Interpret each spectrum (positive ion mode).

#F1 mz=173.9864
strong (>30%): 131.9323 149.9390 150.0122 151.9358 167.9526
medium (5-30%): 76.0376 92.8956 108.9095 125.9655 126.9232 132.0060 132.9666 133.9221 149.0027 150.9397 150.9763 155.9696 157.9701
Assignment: Reads as inorganic or metal-containing ion. Eluted at 10.0 min.

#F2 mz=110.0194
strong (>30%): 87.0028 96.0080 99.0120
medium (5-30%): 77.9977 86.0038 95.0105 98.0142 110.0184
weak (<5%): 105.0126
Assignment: Reads as magnesium adduct ion (MgC2H7O2Na+). Eluted at 10.0 min.

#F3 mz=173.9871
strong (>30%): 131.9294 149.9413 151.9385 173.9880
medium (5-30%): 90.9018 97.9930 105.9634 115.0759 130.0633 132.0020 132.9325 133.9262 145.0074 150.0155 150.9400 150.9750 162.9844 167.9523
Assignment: Reads as inorganic or metal-containing ion. Eluted at 10.1 min.

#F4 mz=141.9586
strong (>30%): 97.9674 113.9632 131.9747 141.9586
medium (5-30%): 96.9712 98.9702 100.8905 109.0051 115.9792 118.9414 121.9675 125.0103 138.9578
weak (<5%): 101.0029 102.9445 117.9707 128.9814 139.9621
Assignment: Reads as inorganic or metal-containing ion. Eluted at 10.2 min.

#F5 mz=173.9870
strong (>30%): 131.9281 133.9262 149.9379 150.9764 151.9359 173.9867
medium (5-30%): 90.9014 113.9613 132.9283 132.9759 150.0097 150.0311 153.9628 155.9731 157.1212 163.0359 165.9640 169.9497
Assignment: Reads as inorganic or metal-containing ion. Eluted at 9.9 min.

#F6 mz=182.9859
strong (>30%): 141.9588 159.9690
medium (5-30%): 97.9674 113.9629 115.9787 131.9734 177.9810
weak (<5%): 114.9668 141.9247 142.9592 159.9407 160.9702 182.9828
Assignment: Reads as inorganic or metal-containing ion. Eluted at 10.2 min.

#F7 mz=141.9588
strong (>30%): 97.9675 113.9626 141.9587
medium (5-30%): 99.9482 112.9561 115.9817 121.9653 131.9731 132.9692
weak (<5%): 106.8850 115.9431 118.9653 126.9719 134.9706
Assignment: Reads as inorganic or metal-containing ion. Eluted at 10.3 min.

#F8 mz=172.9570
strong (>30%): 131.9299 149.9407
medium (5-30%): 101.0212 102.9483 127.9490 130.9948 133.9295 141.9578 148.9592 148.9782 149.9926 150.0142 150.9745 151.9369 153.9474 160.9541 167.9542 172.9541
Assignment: Reads as inorganic or metal-containing ion. Eluted at 10.3 min.

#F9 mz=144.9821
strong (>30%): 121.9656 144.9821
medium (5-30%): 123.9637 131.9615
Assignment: Reads as inorganic or metal-containing ion. Eluted at 10.2 min.

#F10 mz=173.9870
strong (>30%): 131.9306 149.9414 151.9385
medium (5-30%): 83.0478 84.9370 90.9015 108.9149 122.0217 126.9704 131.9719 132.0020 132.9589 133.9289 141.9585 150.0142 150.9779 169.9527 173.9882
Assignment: Reads as inorganic or metal-containing ion. Eluted at 10.0 min.

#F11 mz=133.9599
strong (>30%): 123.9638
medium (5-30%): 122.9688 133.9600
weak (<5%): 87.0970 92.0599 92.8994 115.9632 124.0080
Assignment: Reads as inorganic or metal-containing ion. Eluted at 10.0 min.

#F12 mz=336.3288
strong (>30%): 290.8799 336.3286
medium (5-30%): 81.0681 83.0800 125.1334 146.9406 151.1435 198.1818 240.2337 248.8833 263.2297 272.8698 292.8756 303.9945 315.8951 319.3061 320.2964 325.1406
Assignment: Tentative composition C22H42NO+. The call may need more than this one scan. Some main peaks are unassigned, so the spectrum may be mixed. Eluted at 10.3 min.

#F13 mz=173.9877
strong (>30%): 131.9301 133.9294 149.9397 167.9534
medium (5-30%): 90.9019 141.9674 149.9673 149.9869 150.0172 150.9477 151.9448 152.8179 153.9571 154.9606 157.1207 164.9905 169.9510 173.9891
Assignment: Reads as inorganic or metal-containing ion. This scan alone may not settle the call. Eluted at 10.0 min.

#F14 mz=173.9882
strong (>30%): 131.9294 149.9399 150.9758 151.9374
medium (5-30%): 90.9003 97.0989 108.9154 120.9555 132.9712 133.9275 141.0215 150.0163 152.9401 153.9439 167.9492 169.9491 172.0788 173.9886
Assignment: Reads as inorganic or metal-containing ion. Eluted at 10.0 min.

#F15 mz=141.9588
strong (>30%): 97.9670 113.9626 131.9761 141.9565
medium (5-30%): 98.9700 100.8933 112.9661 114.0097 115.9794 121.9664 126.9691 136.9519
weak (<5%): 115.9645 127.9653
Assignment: Reads as inorganic or metal-containing ion. Eluted at 10.2 min.

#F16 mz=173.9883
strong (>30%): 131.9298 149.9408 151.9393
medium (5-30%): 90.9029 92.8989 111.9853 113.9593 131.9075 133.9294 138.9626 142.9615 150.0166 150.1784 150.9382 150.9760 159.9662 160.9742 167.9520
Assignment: Reads as inorganic or metal-containing ion. This scan alone may not settle the call. Eluted at 10.3 min.

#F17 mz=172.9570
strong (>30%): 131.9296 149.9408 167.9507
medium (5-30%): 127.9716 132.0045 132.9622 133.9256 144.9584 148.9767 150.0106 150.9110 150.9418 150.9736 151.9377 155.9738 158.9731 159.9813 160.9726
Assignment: Reads as inorganic or metal-containing ion. Eluted at 10.3 min.

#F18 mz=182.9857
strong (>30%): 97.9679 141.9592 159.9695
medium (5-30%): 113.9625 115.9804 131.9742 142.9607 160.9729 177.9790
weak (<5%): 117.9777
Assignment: Reads as inorganic or metal-containing ion. Eluted at 10.2 min.

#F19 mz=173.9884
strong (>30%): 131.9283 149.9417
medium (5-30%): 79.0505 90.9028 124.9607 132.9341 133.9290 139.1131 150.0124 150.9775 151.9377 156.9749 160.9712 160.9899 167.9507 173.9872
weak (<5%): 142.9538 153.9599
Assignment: Reads as inorganic or metal-containing ion. Eluted at 10.3 min.

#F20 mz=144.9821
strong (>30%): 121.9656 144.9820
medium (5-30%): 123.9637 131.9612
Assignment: Reads as inorganic or metal-containing ion. Eluted at 10.2 min.

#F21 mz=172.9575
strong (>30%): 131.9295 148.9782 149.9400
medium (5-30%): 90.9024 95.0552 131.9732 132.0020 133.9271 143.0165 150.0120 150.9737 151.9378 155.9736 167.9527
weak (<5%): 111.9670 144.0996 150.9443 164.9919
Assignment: Reads as inorganic or metal-containing ion. Eluted at 10.3 min.

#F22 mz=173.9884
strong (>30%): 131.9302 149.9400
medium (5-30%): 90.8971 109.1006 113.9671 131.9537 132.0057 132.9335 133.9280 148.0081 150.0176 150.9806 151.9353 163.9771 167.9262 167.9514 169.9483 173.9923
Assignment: Reads as inorganic or metal-containing ion. This scan alone may not settle the call. Eluted at 10.1 min.

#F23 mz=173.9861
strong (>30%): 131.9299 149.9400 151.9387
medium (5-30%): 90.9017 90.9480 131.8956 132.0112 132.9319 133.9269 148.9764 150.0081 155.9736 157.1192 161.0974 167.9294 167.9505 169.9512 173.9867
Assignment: Reads as inorganic or metal-containing ion. Eluted at 10.2 min.

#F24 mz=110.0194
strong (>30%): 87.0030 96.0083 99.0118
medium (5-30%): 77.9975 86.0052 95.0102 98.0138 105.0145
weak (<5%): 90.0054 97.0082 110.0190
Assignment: Reads as magnesium adduct ion (MgC2H7O2Na+). Eluted at 10.0 min.

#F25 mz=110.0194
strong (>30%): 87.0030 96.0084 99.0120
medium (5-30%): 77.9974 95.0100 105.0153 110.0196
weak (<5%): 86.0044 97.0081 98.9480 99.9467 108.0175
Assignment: Reads as magnesium adduct ion (MgC2H7O2Na+). Eluted at 10.1 min.

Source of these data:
Acquired on: maXis
Sample metadata: run type: blank
Project: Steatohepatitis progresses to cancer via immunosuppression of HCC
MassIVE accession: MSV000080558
